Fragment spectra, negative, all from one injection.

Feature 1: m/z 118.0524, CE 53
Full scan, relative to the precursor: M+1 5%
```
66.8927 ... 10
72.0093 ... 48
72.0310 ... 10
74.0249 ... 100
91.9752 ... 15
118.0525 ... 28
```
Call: No formula scored well. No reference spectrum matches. Retention time: 12.5 min.

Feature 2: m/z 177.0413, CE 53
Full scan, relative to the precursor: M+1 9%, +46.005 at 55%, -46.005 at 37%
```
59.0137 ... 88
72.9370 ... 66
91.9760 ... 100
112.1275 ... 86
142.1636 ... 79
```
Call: Best ion formula, uncertain: C7H5N4O2-. Much of the strong signal is not assigned to this ion. Retention time: 12.4 min.

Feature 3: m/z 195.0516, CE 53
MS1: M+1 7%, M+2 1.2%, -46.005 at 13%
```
54.0401 ... 9
59.0137 ... 50 C2H3O2-
71.0138 ... 14 C3H3O2-
72.9933 ... 16 C2HO3-
75.0089 ... 100 C2H3O3-
87.0094 ... 10 C3H3O3-
129.0206 ... 15 C5H5O4- loss of CH6O3
177.0419 ... 19 C6H9O6- loss of H2O
195.0519 ... 65 precursor
```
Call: Composition C6H11O7-; not identified further. Retention time: 12.5 min.

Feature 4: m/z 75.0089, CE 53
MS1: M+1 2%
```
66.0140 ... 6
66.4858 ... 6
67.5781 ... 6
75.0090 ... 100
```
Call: Best ion formula, uncertain: C2H3O3-. Possibly formed in the source. Retention time: 12.6 min.

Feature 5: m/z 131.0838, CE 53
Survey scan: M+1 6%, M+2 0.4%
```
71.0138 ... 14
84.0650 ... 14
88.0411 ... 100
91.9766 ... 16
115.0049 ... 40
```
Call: No formula scored well. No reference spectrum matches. Retention time: 12.7 min.

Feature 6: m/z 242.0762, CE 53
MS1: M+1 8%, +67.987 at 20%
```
91.9757 ... 6
131.0840 ... 100 C5H11N2O2-
174.0894 ... 17 C6H12N3O3- loss of CHNaO2
237.1089 ... 4
```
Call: Best ion formula, uncertain: C7H13N3NaO5-. Another ion of the same compound would help confirm this. Retention time: 12.7 min.

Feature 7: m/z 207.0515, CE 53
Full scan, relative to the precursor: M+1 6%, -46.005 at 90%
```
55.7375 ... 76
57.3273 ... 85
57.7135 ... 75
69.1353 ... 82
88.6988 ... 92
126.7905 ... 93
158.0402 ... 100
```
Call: Best ion formula, uncertain: C7H11O7-. A better scan would help confirm this. Much of the strong signal is not assigned to this ion. Retention time: 12.7 min.

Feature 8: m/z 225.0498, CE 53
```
72.0092 ... 54 C2H2NO2-
82.0306 ... 22 C4H4NO-
91.9745 ... 33
94.0363 ... 18
150.0179 ... 28 C5H5NNaO3- loss of C2H5NO2
181.0605 ... 32 C6H10N2NaO3- loss of CO2
185.8284 ... 21
225.0505 ... 100 precursor
```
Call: Best ion formula, uncertain: C7H10N2NaO5-. Another ion of the same compound would help confirm this. The spectrum may be mixed. Retention time: 12.7 min.

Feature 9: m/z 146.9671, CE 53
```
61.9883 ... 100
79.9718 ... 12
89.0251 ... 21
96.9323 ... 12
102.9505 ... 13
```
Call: Reads as inorganic or metal-containing ion. A better scan would help confirm this. The spectrum may be mixed. Retention time: 12.5 min.

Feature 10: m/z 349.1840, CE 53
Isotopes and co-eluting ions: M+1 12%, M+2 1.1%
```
131.0840 ... 100 C5H11N2O2-
136.9119 ... 3
174.0896 ... 30 C6H12N3O3-
198.2368 ... 4
```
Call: Composition C12H25N6O6-; not identified further. A better scan would help confirm this. Retention time: 12.7 min.

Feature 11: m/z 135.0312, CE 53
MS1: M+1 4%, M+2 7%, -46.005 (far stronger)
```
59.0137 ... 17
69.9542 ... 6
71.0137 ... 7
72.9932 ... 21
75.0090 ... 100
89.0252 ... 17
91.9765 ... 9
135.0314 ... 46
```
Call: Precursor loses CH2O2 to 89.0252. No formula scored well. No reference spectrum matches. Retention time: 12.5 min.

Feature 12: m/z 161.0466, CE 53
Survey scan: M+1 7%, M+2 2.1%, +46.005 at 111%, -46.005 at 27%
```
59.0138 ... 42 C2H3O2-
73.0298 ... 100 C3H5O2- loss of C3H4O3
77.6353 ... 28
91.9766 ... 32
106.7125 ... 25
```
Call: Best ion formula, uncertain: C6H9O5-. Retention time: 12.7 min.

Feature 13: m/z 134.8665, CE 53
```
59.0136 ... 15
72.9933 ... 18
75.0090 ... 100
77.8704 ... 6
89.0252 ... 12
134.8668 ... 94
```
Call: No formula scored well. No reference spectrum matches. The spectrum may be mixed. Retention time: 12.5 min.

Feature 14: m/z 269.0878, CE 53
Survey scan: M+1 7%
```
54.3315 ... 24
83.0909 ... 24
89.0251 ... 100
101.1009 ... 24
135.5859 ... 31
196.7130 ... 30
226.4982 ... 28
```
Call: Best ion formula, uncertain: C9H17O9-. A better scan would help confirm this. Much of the strong signal is not assigned to this ion. Retention time: 12.4 min.

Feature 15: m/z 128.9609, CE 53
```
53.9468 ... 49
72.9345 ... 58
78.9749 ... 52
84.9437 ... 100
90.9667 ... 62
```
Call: Reads as inorganic or metal-containing ion. The spectrum may be mixed. Retention time: 12.5 min.

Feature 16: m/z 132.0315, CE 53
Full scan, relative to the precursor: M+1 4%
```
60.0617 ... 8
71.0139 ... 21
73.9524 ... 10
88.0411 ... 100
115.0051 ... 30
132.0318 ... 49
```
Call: Precursor loses NH3 to 115.0051, CO2 to 88.0411. No formula scored well. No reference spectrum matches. Retention time: 12.6 min.

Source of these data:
Species: Rattus norvegicus
Instrument: Thermo Q Exactive Orbitrap
Time: 3 weeks treatment
Health: control (group housed)
Material: serum
Treatment: vehicle (saline)
Run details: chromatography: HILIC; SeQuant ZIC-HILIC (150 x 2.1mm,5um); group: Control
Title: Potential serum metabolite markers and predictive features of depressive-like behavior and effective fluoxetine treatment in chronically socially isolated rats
